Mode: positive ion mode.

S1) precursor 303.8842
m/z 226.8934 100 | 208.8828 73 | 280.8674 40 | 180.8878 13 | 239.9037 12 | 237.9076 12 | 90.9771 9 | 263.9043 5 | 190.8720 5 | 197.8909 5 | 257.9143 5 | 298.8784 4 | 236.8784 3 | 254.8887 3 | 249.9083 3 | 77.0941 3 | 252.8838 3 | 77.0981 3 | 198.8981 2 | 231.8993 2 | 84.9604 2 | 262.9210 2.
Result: Reads as inorganic or metal-containing ion. (p = 0.80). tR 4.8 min.

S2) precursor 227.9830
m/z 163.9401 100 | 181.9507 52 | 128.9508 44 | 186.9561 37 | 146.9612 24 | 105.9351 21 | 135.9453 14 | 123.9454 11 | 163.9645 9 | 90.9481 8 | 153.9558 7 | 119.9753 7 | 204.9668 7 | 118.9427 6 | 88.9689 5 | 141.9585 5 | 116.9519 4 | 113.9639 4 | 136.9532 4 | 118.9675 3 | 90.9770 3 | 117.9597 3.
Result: Reads as inorganic or metal-containing ion. (p = 0.80). tR 4.9 min.

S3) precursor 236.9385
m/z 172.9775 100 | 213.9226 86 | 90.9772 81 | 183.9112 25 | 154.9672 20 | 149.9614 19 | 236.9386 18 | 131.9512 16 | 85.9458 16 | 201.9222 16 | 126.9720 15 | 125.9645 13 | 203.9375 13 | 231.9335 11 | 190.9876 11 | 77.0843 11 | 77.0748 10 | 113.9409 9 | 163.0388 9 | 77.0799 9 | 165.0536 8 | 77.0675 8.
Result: Reads as inorganic or metal-containing ion. (p = 0.80). tR 5.0 min.

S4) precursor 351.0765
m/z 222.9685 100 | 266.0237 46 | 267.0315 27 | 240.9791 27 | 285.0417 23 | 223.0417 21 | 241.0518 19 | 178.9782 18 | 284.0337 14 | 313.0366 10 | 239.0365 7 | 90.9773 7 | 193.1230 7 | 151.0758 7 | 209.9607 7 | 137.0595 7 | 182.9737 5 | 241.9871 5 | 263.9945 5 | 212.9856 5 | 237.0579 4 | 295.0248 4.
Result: Probably not a sample metabolite as such: iron adduct ion, FeC15H21NO5+. (p = 0.78). tR 5.1 min.

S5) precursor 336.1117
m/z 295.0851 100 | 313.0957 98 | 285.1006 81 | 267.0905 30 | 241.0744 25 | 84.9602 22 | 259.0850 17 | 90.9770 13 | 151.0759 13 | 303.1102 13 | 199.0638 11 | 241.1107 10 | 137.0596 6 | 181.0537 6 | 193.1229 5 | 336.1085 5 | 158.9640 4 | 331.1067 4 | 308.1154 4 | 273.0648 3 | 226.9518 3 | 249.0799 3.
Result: Reads as metal adduct ion. (p = 0.50). tR 5.1 min.

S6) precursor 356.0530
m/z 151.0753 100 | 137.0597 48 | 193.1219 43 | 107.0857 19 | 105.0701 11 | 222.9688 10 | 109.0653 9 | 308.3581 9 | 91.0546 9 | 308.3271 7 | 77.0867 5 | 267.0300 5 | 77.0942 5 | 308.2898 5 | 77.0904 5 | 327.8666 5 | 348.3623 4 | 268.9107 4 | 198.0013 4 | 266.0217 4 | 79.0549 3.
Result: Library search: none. No confident formula. Small ions: 109.0653 C7H9O+, 107.0857 C8H11+, 105.0701 C8H9+, 91.0546 C7H7+. tR 5.1 min.

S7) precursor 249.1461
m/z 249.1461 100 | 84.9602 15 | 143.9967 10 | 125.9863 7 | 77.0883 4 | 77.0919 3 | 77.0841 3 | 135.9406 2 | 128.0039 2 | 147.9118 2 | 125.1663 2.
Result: Ion formula C13H22NaO3+; adduct and structure open. Another ion of the same compound would help confirm this. tR 5.2 min.

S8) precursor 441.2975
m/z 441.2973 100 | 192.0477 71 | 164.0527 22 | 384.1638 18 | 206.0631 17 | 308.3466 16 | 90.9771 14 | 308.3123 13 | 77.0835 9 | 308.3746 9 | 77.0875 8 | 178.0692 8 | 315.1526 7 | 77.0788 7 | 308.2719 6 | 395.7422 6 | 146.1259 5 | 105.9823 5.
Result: Tentative composition C26H42NaO4+. This scan alone may not settle the call. Much of the strong signal is not assigned to this ion. tR 5.2 min.

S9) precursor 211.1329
m/z 211.1326 100 (C12H19O3+ (precursor)) | 151.0752 16 (C9H11O2+ loss of C3H8O) | 193.1222 12 (C12H17O2+ loss of H2O) | 107.0858 6 (C8H11+) | 109.0650 5 (C7H9O+) | 165.1273 4 (C11H17O+ loss of CH2O2) | 137.0596 4 (C8H9O2+ loss of C4H10O) | 105.0702 3 (C8H9+) | 123.0805 3 (C8H11O+ loss of C4H8O2) | 81.0704 2 (C6H9+) | 123.1168 2 (C9H15+ loss of C3H4O3) | 79.0548 2 (C6H7+) | 151.1113 1 (C10H15O+ loss of C2H4O2) | 91.0546 1 (C7H7+) | 95.0859 1 (C7H11+) | 107.0494 1 (C7H7O+) | 95.0495 1 (C6H7O+) | 133.0647 1 (C9H9O+ loss of C3H10O2) | 167.1065 1 (C10H15O2+ loss of C2H4O) | 121.1010 1 | 109.1013 1.
Result: Ion formula C12H19O3+; adduct and structure open. This scan alone may not settle the call. (p = 0.90). tR 5.2 min.

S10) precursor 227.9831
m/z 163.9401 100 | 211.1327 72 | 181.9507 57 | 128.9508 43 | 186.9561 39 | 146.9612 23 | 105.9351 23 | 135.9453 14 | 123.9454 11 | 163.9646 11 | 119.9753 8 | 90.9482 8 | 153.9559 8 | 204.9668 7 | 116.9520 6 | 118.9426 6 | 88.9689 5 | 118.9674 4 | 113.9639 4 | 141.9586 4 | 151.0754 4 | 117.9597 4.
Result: Reads as inorganic or metal-containing ion. (p = 0.80). tR 5.2 min.

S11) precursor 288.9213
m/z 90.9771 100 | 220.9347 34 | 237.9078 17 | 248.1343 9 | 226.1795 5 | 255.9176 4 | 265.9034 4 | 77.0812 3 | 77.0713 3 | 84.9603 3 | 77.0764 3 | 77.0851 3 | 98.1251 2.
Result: Reads as inorganic or metal-containing ion. (p = 0.80). tR 5.2 min.

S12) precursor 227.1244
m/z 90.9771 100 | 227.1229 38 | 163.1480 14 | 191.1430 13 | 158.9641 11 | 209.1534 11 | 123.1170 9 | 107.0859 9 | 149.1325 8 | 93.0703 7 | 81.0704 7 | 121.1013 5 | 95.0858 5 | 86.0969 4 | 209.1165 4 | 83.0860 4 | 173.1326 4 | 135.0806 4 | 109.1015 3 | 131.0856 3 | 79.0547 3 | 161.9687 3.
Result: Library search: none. No confident formula. tR 5.3 min.

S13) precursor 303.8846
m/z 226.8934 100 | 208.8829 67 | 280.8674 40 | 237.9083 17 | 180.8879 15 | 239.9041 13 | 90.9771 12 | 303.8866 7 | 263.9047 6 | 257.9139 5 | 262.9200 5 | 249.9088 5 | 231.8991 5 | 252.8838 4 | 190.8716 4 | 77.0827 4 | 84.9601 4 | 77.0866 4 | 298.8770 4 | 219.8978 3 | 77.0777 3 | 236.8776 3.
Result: Reads as inorganic or metal-containing ion. (p = 0.80). tR 5.4 min.

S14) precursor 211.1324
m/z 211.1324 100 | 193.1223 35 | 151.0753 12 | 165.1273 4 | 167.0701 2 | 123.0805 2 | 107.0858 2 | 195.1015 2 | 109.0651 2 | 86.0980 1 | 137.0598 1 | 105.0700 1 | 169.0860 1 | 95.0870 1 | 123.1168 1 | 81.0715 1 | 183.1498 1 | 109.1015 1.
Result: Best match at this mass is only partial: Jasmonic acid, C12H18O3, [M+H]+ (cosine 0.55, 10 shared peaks). No confident formula. Mass differences fit H2O to 193.1223, CH2O2 to 165.1273. Small ions: 165.1273 C11H17O+. tR 5.5 min.

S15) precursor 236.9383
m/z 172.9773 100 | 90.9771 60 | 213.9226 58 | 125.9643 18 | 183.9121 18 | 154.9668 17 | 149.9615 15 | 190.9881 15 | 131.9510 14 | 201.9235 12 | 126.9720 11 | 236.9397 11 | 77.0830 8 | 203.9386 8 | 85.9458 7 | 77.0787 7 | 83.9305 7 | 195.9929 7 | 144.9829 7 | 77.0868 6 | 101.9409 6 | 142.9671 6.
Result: Reads as inorganic or metal-containing ion. (p = 0.80). tR 5.6 min.

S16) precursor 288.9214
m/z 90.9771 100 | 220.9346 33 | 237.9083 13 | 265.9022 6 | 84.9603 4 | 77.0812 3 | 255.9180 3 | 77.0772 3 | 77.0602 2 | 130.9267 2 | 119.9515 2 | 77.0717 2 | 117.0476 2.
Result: Reads as inorganic or metal-containing ion. (p = 0.80). tR 5.7 min.

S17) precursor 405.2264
m/z 405.2260 100 (C22H30N4NaO2+ (precursor)) | 298.1526 10 (C15H21N3NaO2+) | 272.1734 8 (C14H23N3NaO+) | 328.0122 4 | 308.3222 2 | 139.1208 2 (C6H16N2Na+) | 308.3515 1 | 77.0653 1 | 77.0813 1 | 308.2884 1 | 77.0770 1 | 77.0714 1 (C2H9N2O+) | 87.8698 1 | 102.9937 1 | 131.1250 1.
Result: Tentatively 1-benzyl-3-[6-(benzylcarbamoylamino)hexyl]urea, O=C(NCCCCCCNC(=O)NCc1ccccc1)NCc1ccccc1 (C22H30N4O2, [M+Na]+). Another ion of the same compound would help confirm this. (p = 0.70). tR 5.7 min.

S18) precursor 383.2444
m/z 143.1179 100 (C7H15N2O+) | 276.1704 42 (C15H22N3O2+ (*C(=O)NCCCCCCNC(=O)NCc1ccccc1)) | 91.0547 40 (C7H7+ benzyl/tropylium) | 108.0811 24 (C7H10N+ (*NCc1ccccc1)) | 250.1911 16 (C14H24N3O+ (*NCCCCCCNC(=O)NCc1ccccc1)) | 126.0913 5 (C7H12NO+) | 383.2436 5 (C22H31N4O2+ (precursor)) | 100.1125 3 | 117.1388 3 | 98.0968 2.
Result: Likely 1-benzyl-3-[6-(benzylcarbamoylamino)hexyl]urea, O=C(NCCCCCCNC(=O)NCc1ccccc1)NCc1ccccc1 (C22H30N4O2, [M+H]+). (p = 0.74). tR 5.7 min.
Ranked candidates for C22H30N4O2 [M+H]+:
  1-benzyl-3-[6-(benzylcarbamoylamino)hexyl]urea, O=C(NCCCCCCNC(=O)NCc1ccccc1)NCc1ccccc1: 0.74
  not listed: 0.26

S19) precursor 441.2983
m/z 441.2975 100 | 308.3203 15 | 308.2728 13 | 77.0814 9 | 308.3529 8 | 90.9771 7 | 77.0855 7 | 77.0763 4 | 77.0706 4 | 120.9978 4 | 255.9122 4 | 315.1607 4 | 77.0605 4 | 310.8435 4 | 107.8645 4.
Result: Tentative composition C26H42NaO4+. This scan alone may not settle the call. tR 6.0 min.

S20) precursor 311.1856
m/z 209.1172 100 (C12H17O3+) | 237.1120 81 (C13H17O4+ loss of C4H10O) | 255.1225 19 (C13H19O5+ loss of C4H8) | 293.1744 11 (C17H25O4+ loss of H2O) | 311.1849 9 (C17H27O5+ (precursor)) | 153.0546 8 (C8H9O3+) | 181.0494 6 (C9H9O4+) | 308.3557 4 | 111.0446 4 | 191.1069 4 | 77.0900 3 | 308.3857 3 | 308.3205 2 | 77.0858 2.
Result: Likely formula C17H26O5 ([M+H]+, ion C17H27O5+). (p = 0.83). tR 6.2 min.

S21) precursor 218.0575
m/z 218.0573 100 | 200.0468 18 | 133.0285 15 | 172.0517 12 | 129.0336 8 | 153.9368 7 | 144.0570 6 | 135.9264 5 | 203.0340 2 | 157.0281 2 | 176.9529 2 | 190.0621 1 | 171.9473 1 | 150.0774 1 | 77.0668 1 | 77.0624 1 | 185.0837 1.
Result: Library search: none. No confident formula. Mass differences fit H2O to 200.0468, CH2O2 to 172.0517, C2H2O3 to 144.0570. tR 6.3 min.

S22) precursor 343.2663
m/z 95.0163 100 (C2H7O2S+) | 325.2558 72 (C20H37OS+ loss of H2O) | 77.0059 35 (C2H5OS+) | 81.0704 23 (C6H9+) | 95.0862 19 (C7H11+) | 343.2662 17 (C20H39O2S+ (precursor)) | 132.0443 12 | 109.1015 11 (C8H13+) | 308.3587 11 | 83.0862 9 (C6H11+) | 97.1015 8 (C7H13+) | 118.0319 8 | 247.2405 8 | 308.3238 8 | 123.1167 7 (C9H15+) | 77.0908 7 | 77.0944 7 | 169.1043 7 (C10H17S+) | 307.2436 5 | 251.0810 5 | 117.0367 5 (C5H9OS+) | 77.0867 5.
Result: Likely formula C20H38O2S ([M+H]+, ion C20H39O2S+). (p = 0.74). tR 6.4 min.
Ranked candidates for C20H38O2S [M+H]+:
  CCCCCC=CCC=CCCCCCCCCS(=O)CCO (in silico): 0.18
  not listed: 0.82

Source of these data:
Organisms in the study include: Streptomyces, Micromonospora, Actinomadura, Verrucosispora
Mass spectrometer: Q Exactive
Extract: ethyl acetate
Medium: medium A1
Strain: PTE-048
Time: 7 days
Method: Q Exactive, C18, positive mode
Material: bacterial culture crude extract
Study: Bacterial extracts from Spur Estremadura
